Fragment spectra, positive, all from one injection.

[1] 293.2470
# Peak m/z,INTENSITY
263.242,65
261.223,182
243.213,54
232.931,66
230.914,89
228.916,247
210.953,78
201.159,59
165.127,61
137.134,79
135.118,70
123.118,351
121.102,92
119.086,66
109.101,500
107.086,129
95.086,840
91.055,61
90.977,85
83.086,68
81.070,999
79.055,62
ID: Probably FA 18:3 methyl ester, C19H32O2, as [M+H]+. Retention 99 s.
Peaks:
  79.055 = C6H7+
  81.070 = C6H9+
  83.086 = C6H11+
  91.055 = C7H7+
  95.086 = C7H11+ (C12H22O2 lost)
  107.086 = C8H11+ (C11H22O2 lost)
  109.101 = C8H13+ (C11H20O2 lost)
  119.086 = C9H11+ (C10H22O2 lost)
  121.102 = C9H13+ (C10H20O2 lost)
  135.118 = C10H15+ (C9H18O2 lost)
  165.127 = C11H17O+ (C8H16O lost)
  261.223 = C18H29O+ (CH4O lost)

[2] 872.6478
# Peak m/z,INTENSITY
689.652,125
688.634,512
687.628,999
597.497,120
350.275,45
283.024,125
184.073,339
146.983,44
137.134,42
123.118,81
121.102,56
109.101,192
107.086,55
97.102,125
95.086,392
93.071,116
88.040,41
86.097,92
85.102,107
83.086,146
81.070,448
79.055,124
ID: Fragments with one fitting formula: 123.118 C9H15+, 121.102 C9H13+, 109.101 C8H13+, 107.086 C8H11+, 97.102 C7H13+, 95.086 C7H11+, 93.071 C7H9+, 86.097 C5H12N+, 85.102 C6H13+, 83.086 C6H11+, 81.070 C6H9+, 79.055 C6H7+. Retention 308 s.

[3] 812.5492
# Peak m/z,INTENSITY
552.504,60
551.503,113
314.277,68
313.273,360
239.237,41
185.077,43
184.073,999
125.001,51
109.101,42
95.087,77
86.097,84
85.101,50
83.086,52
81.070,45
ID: Fragments with one fitting formula: 95.087 C7H11+, 86.097 C5H12N+, 85.101 C6H13+, 83.086 C6H11+. Retention 321 s.

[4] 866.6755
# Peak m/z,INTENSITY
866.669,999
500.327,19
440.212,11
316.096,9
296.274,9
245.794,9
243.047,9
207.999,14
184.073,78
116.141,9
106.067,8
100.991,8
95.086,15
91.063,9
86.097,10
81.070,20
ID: Fragments with one fitting formula: 95.086 C7H11+, 86.097 C5H12N+, 81.070 C6H9+. Retention 336 s.

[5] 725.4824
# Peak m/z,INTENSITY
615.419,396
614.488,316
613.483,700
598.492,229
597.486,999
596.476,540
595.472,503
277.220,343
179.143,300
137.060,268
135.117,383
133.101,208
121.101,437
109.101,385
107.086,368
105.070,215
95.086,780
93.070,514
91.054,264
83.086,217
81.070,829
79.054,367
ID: Fragments with one fitting formula: 135.117 C10H15+, 133.101 C10H13+, 121.101 C9H13+, 109.101 C8H13+, 107.086 C8H11+, 105.070 C8H9+, 95.086 C7H11+, 93.070 C7H9+, 91.054 C7H7+, 83.086 C6H11+, 81.070 C6H9+, 79.054 C6H7+. Possible markers: 91.054 (benzyl or tropylium). Retention 338 s.

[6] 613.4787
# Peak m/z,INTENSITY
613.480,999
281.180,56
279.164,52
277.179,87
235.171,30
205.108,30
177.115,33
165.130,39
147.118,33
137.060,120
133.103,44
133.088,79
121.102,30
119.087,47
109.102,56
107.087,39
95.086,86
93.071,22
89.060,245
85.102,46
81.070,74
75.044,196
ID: Ion formula probably C39H65O5+. This scan alone may not settle the call. Retention 348 s.
Peaks:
  75.044 = C3H7O2+
  81.070 = C6H9+
  85.102 = C6H13+
  93.071 = C7H9+
  95.086 = C7H11+
  107.087 = C8H11+
  109.102 = C8H13+
  121.102 = C9H13+
  137.060 = C8H9O2+
  205.108 = C9H17O5+
  277.179 = C17H25O3+
  613.480 = precursor

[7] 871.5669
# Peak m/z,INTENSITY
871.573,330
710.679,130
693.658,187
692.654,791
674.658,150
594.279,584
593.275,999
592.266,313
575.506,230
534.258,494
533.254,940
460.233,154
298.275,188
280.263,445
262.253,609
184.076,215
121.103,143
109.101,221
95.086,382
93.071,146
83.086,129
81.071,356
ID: Fragments with one fitting formula: 109.101 C8H13+, 95.086 C7H11+, 93.071 C7H9+, 83.086 C6H11+, 81.071 C6H9+. Retention 353 s.

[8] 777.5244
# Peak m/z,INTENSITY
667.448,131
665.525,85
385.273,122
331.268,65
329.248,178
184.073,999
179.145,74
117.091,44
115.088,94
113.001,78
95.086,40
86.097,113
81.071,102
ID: Fragments with one fitting formula: 86.097 C5H12N+, 81.071 C6H9+. Retention 356 s.

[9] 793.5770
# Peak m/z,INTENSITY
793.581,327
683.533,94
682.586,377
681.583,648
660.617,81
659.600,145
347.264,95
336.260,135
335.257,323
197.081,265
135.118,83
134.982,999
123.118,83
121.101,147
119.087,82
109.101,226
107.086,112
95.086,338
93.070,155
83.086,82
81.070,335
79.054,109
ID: Fragments with one fitting formula: 121.101 C9H13+, 109.101 C8H13+, 107.086 C8H11+, 95.086 C7H11+, 93.070 C7H9+, 83.086 C6H11+, 81.070 C6H9+, 79.054 C6H7+. Retention 372 s.

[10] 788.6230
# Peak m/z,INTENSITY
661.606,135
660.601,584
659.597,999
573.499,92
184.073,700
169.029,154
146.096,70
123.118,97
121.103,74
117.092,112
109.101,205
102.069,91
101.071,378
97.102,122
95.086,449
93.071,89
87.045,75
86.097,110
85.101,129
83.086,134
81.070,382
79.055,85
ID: Fragments with one fitting formula: 109.101 C8H13+, 101.071 C4H9N2O+, 95.086 C7H11+, 93.071 C7H9+, 87.045 C4H7O2+, 86.097 C5H12N+, 85.101 C6H13+, 83.086 C6H11+, 81.070 C6H9+, 79.055 C6H7+. Retention 373 s.

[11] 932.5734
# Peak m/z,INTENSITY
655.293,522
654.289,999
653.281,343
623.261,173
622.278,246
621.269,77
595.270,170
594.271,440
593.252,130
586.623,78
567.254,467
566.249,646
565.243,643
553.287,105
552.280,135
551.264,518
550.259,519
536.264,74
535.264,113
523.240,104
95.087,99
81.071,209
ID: Fragments with one fitting formula: 95.087 C7H11+, 81.071 C6H9+. Retention 380 s.

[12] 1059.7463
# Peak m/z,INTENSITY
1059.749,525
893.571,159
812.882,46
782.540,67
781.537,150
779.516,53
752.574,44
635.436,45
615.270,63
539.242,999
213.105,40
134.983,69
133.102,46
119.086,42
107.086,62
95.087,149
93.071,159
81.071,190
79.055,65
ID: Fragments with one fitting formula: 107.086 C8H11+, 95.087 C7H11+, 93.071 C7H9+, 81.071 C6H9+, 79.055 C6H7+. Retention 405 s.

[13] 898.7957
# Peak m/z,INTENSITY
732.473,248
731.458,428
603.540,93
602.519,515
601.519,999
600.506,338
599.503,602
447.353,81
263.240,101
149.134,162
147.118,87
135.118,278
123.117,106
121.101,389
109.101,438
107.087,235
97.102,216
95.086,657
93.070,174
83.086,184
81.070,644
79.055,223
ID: Fragments with one fitting formula: 123.117 C9H15+, 121.101 C9H13+, 109.101 C8H13+, 107.087 C8H11+, 95.086 C7H11+, 93.070 C7H9+, 83.086 C6H11+, 81.070 C6H9+, 79.055 C6H7+. Retention 417 s.

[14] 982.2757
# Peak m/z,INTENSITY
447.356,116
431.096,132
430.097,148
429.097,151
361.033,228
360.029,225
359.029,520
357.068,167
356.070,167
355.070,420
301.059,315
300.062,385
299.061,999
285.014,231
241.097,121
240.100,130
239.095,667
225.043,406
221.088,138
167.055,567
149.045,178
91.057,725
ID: Reads as siloxane background ion. Retention 419 s.

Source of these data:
Sample origin: Zea mays with Bacillus subtilis
MS platform: Q-Exactive
Preparation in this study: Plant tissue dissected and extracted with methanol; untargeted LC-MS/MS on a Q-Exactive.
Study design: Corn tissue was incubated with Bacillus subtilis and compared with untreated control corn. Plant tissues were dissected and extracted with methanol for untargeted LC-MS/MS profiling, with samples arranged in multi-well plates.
Extract: methanol
Treatment: Bacillus subtilis inoculation
Material: corn plant tissue
Title: Corn-Bacillus Interaction V
